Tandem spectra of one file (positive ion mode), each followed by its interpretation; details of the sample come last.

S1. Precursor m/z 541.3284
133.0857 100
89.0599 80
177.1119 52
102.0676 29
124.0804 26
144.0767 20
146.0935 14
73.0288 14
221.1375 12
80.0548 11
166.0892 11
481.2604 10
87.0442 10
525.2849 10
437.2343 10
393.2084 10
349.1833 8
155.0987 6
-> Fragments with one fitting formula: 89.0599 C4H9O2+, 87.0442 C4H7O2+, 73.0288 C3H5O2+. Commonly read as 89.0599 (polyethylene glycol unit), though other structures fit. No formula scored well. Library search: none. Eluted at 4.9 min.

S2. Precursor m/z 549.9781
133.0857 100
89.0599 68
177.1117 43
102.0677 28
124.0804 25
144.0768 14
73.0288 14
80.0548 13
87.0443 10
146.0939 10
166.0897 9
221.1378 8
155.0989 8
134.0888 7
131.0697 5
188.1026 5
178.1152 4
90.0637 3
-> Fragments with one fitting formula: 89.0599 C4H9O2+, 87.0443 C4H7O2+, 73.0288 C3H5O2+. Commonly read as 89.0599 (polyethylene glycol unit), though other structures fit. No formula scored well. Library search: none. Eluted at 4.9 min.

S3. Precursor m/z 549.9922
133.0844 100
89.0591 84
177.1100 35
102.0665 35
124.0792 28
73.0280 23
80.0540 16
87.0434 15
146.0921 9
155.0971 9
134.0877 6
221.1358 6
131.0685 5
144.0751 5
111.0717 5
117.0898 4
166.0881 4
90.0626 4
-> Fragments with one fitting formula: 89.0591 C4H9O2+, 87.0434 C4H7O2+, 73.0280 C3H5O2+. Commonly read as 89.0591 (polyethylene glycol unit), though other structures fit. No formula scored well. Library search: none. Eluted at 4.9 min.

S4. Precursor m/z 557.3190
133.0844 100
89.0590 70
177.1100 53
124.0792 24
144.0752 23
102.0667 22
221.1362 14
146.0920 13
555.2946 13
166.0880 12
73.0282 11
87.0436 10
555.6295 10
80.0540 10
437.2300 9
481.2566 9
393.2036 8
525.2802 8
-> Fragments with one fitting formula: 89.0590 C4H9O2+, 87.0436 C4H7O2+, 73.0282 C3H5O2+. Commonly read as 89.0590 (polyethylene glycol unit), though other structures fit. No formula scored well. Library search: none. Eluted at 4.9 min.

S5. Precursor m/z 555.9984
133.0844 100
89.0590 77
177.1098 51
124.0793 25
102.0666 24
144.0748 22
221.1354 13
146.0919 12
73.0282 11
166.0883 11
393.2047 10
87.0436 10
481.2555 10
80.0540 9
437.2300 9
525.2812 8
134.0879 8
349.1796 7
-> Fragments with one fitting formula: 89.0590 C4H9O2+, 87.0436 C4H7O2+, 73.0282 C3H5O2+. Commonly read as 89.0590 (polyethylene glycol unit), though other structures fit. No formula scored well. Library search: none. Eluted at 4.9 min.

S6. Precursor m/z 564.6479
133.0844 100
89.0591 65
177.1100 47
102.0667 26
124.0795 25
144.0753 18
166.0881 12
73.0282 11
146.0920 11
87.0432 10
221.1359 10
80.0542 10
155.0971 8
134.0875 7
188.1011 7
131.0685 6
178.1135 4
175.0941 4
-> Fragments with one fitting formula: 89.0591 C4H9O2+, 87.0432 C4H7O2+, 73.0282 C3H5O2+. Commonly read as 89.0591 (polyethylene glycol unit), though other structures fit. No formula scored well. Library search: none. Eluted at 4.9 min.

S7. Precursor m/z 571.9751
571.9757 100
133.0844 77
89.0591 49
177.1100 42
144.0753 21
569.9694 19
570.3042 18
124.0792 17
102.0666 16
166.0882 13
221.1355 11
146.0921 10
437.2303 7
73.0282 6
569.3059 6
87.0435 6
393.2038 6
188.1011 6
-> Fragments with one fitting formula: 89.0591 C4H9O2+, 87.0435 C4H7O2+, 73.0282 C3H5O2+. Commonly read as 89.0591 (polyethylene glycol unit), though other structures fit. No formula scored well. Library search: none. Eluted at 4.9 min.

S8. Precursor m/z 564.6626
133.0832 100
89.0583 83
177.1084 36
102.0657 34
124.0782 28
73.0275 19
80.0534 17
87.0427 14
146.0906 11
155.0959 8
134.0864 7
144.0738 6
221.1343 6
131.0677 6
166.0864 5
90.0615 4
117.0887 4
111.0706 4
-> Fragments with one fitting formula: 89.0583 C4H9O2+, 87.0427 C4H7O2+, 73.0275 C3H5O2+. Commonly read as 89.0583 (polyethylene glycol unit), though other structures fit. No formula scored well. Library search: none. Eluted at 4.9 min.

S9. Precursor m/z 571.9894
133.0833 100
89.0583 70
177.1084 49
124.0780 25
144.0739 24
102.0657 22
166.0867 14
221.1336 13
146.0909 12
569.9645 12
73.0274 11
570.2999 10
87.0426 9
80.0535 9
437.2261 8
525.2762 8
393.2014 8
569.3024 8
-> Fragments with one fitting formula: 89.0583 C4H9O2+, 87.0426 C4H7O2+, 73.0274 C3H5O2+. Commonly read as 89.0583 (polyethylene glycol unit), though other structures fit. No formula scored well. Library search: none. Eluted at 4.9 min.

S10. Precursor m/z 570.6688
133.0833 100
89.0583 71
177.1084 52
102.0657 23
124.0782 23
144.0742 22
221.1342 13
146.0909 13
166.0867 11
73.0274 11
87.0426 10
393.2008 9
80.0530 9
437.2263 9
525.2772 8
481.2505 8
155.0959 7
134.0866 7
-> Fragments with one fitting formula: 89.0583 C4H9O2+, 73.0274 C3H5O2+. Commonly read as 89.0583 (polyethylene glycol unit), though other structures fit. No formula scored well. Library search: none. Eluted at 4.9 min.

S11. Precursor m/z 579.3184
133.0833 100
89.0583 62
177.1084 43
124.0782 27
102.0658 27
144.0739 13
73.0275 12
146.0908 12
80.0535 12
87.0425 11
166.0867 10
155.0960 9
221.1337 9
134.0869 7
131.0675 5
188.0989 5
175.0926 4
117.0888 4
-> Fragments with one fitting formula: 89.0583 C4H9O2+, 73.0275 C3H5O2+. Commonly read as 89.0583 (polyethylene glycol unit), though other structures fit. No formula scored well. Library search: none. Eluted at 4.9 min.

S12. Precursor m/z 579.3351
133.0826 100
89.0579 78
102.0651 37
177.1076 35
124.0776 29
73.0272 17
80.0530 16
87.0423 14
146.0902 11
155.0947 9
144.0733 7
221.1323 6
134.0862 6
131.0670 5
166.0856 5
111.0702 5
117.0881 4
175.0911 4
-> Fragments with one fitting formula: 124.0776 C7H10NO+, 102.0651 C3H8N3O+, 73.0272 C3H5O2+. No formula scored well. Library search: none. Eluted at 5.0 min.

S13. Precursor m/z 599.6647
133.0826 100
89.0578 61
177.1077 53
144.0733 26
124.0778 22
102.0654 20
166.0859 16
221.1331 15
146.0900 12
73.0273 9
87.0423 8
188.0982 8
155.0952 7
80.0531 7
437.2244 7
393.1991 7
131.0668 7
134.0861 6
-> Fragments with one fitting formula: 124.0778 C7H10NO+, 73.0273 C3H5O2+. No formula scored well. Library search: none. Eluted at 5.0 min.

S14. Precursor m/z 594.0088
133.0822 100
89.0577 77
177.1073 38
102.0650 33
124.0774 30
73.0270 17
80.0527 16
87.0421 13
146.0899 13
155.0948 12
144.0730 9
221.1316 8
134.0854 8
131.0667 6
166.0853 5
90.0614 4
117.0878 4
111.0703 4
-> Fragments with one fitting formula: 124.0774 C7H10NO+, 102.0650 C3H8N3O+, 73.0270 C3H5O2+. No formula scored well. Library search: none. Eluted at 5.0 min.

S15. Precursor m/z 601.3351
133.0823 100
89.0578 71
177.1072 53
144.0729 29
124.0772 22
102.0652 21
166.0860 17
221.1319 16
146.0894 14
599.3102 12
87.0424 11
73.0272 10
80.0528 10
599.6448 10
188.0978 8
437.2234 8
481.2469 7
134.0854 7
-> Fragments with one fitting formula: 102.0652 C3H8N3O+, 73.0272 C3H5O2+. No formula scored well. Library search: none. Eluted at 5.0 min.

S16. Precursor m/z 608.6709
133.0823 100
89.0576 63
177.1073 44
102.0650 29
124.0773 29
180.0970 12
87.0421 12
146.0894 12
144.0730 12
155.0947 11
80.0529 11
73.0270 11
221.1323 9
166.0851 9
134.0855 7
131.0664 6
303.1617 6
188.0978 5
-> Fragments with one fitting formula: 124.0773 C7H10NO+, 102.0650 C3H8N3O+, 73.0270 C3H5O2+. No formula scored well. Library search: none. Eluted at 5.0 min.

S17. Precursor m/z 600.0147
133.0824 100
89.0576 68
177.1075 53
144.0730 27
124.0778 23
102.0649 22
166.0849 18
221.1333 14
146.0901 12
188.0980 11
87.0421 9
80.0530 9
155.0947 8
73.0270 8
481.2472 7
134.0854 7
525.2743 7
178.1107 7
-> Fragments with one fitting formula: 102.0649 C3H8N3O+, 73.0270 C3H5O2+. No formula scored well. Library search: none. Eluted at 5.0 min.

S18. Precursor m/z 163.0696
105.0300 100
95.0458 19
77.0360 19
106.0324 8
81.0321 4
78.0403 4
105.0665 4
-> Tentative formulas, best first: C5H11N2O4+ (score 0.27, explains 83%). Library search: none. Eluted at 5.1 min.

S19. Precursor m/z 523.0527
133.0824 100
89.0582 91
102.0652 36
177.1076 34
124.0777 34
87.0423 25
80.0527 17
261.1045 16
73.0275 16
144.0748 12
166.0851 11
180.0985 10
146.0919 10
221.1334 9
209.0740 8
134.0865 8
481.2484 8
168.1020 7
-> Fragments with one fitting formula: 124.0777 C7H10NO+, 73.0275 C3H5O2+. No formula scored well. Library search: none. Eluted at 5.1 min.

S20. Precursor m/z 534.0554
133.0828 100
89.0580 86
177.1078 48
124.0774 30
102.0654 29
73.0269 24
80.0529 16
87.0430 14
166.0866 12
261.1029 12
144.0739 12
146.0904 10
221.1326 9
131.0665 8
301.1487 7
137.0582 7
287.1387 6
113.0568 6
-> Fragments with one fitting formula: 124.0774 C7H10NO+, 87.0430 C4H7O2+. No formula scored well. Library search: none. Eluted at 5.1 min.

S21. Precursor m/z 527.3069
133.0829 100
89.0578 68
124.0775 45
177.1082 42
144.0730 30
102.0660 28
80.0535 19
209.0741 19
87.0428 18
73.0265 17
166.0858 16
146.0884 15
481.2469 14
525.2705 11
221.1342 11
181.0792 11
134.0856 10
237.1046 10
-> Fragments with one fitting formula: 124.0775 C7H10NO+, 87.0428 C4H7O2+. No formula scored well. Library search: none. Eluted at 5.1 min.

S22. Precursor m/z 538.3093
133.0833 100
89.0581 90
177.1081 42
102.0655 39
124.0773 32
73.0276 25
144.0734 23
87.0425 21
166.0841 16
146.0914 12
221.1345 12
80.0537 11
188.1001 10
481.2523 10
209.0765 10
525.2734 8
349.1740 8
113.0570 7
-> Fragments with one fitting formula: 146.0914 C5H12N3O2+, 73.0276 C3H5O2+. No formula scored well. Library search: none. Eluted at 5.1 min.

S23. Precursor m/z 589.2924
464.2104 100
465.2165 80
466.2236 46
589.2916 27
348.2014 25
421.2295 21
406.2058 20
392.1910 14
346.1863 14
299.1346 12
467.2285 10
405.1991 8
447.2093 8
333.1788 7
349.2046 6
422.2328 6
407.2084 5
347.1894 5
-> Tentative formulas, best first: C22H45N4O14+ (score 0.34, explains 100%); C34H41N2O7+ (score 0.15, explains 100%). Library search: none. Eluted at 5.1 min.

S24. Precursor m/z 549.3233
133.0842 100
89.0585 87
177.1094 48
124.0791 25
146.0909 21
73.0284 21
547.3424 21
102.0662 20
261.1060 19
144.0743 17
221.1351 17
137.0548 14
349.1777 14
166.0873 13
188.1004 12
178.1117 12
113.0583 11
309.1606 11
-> Fragments with one fitting formula: 89.0585 C4H9O2+, 73.0284 C3H5O2+. Commonly read as 89.0585 (polyethylene glycol unit), though other structures fit. No formula scored well. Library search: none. Eluted at 5.1 min.

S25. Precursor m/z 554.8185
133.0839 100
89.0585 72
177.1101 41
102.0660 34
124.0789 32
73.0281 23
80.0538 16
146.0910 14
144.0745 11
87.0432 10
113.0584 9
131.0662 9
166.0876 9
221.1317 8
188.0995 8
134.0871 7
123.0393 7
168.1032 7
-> Fragments with one fitting formula: 89.0585 C4H9O2+, 87.0432 C4H7O2+, 73.0281 C3H5O2+. Commonly read as 89.0585 (polyethylene glycol unit), though other structures fit. No formula scored well. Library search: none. Eluted at 5.2 min.

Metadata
Species: Homo sapiens
Mass spectrometer: maXis
Method: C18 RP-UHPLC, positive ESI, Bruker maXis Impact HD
Material: feces (swab extract)
Extract: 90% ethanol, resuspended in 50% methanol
Title: feeding study
